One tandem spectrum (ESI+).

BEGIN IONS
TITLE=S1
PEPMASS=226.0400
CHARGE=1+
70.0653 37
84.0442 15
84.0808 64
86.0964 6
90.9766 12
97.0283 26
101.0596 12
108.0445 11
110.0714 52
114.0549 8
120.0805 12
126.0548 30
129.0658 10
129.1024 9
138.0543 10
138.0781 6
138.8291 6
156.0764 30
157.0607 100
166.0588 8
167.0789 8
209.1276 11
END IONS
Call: Low-mass fragments fit 110.0714 C5H8N3+, 84.0808 C5H10N+, 70.0653 C4H8N+. tR 22 s.

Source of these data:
Organism or sample type: Rattus
Acquired on: Q Exactive
Preparation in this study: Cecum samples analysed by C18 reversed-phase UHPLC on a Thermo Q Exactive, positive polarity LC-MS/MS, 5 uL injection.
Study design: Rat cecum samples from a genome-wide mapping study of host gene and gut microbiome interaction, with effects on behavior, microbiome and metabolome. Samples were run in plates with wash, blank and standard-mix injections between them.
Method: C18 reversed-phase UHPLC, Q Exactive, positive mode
Material: cecum
Study: SEED - Rat Cecum
Keywords: SEED, CMI, rat, cecum
